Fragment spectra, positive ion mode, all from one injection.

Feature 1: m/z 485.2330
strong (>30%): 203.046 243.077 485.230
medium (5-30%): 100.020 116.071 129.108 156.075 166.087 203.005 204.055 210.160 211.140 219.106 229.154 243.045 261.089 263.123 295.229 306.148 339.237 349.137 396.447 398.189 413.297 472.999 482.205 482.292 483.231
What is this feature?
Ion formula probably C26H38NaO5S+. Another ion of the same compound would help confirm this. Eluted at 3.8 min.
Annotated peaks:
- m/z 229.154 C14H22NaO+
- m/z 485.230 precursor

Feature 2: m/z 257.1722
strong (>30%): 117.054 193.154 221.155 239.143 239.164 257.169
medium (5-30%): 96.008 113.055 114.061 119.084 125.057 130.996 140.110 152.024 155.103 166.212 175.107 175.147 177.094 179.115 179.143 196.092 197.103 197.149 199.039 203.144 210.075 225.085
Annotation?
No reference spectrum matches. No formula scored well. Losses from the precursor: C2H4O2 to 197.149, CH2O2 + H2O to 193.154. Eluted at 3.9 min.

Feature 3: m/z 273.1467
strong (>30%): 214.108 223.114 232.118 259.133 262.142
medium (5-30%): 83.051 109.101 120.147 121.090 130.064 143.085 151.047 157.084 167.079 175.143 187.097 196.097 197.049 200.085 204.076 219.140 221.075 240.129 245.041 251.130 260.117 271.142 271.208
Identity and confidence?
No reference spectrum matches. No formula scored well. Fragments with one fitting formula: 143.085 C11H11+, 109.101 C8H13+. Eluted at 4.3 min.

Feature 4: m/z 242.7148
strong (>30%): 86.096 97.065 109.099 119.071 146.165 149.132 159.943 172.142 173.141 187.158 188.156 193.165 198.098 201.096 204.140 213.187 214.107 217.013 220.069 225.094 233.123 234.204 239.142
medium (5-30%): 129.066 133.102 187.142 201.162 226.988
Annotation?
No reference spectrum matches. No formula scored well. Eluted at 4.4 min.

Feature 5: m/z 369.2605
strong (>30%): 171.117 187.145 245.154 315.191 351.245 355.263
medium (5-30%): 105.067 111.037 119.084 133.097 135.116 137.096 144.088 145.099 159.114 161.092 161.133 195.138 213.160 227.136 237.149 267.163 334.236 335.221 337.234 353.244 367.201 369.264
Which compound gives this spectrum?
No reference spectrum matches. No formula scored well. Losses from the precursor: CH4O to 337.234. Fragments with one fitting formula: 137.096 C9H13O+, 135.116 C10H15+. Eluted at 5.7 min.

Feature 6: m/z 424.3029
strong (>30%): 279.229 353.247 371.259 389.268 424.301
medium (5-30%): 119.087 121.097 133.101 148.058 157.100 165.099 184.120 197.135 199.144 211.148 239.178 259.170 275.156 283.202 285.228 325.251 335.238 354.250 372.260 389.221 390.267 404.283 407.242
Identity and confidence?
The ion is C24H42NO5+. Eluted at 6.0 min.

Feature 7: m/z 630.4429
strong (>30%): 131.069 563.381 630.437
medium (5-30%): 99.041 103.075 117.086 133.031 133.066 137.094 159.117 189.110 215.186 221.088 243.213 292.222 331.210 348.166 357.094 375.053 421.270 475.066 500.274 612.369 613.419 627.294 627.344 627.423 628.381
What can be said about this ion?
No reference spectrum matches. Tentative formulas, best first: C32H66NNaO7P+ (score 0.22, explains 66%). Eluted at 6.2 min.

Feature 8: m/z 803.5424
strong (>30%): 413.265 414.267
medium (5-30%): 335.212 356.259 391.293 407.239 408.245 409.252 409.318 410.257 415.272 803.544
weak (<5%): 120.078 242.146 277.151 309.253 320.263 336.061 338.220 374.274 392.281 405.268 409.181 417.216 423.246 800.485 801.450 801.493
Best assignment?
Ion formula probably C48H76NaO8+. Class: Steroids and steroid derivatives. Eluted at 6.3 min.

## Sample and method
Source: Mus musculus
Mass spectrometer: maXis
Study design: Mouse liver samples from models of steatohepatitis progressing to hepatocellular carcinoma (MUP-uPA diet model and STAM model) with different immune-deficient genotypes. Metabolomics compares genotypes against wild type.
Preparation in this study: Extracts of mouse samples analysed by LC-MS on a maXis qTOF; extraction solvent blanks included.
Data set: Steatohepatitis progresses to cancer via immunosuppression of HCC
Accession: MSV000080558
